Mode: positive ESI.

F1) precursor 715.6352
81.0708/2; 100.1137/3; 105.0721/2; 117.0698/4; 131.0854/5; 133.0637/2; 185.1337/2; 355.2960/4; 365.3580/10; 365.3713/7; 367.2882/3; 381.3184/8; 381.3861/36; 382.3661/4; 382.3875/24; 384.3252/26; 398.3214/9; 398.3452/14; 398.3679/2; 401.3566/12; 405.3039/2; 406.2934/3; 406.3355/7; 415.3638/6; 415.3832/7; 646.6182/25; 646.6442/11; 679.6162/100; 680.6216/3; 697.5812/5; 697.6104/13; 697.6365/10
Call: Precursor loses 2 H2O to 679.6162. Ranked ion formulas (unconfirmed): C45H83N2O4+ 0.26. Retention time: 564 s.

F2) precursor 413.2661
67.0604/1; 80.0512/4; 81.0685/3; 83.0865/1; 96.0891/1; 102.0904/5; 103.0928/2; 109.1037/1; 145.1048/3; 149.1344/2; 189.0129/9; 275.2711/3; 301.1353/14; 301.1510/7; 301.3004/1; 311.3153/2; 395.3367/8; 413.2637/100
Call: Tentative composition C24H38NaO4+. Retention time: 564 s.

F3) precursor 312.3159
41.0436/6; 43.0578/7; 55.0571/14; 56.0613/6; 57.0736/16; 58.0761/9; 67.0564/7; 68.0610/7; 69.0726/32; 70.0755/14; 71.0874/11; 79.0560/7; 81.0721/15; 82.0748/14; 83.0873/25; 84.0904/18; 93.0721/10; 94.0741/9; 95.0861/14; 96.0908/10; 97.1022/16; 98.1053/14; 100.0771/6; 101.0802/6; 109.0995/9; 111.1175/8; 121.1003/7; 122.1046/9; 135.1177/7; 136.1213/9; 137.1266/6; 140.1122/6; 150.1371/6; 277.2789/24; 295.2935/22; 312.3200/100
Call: Precursor loses H2O + NH3 to 277.2789. By mass alone: 111.1175 C8H15+, 97.1022 C7H13+, 83.0873 C6H11+, 79.0560 C6H7+, 71.0874 C5H11+. Retention time: 564 s.

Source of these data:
Instrument: TripleTOF 5600
This injection: run type: pooled QC; method: positive mode, TripleTOF 5600
Dataset: Nitrogen deposition soil samples
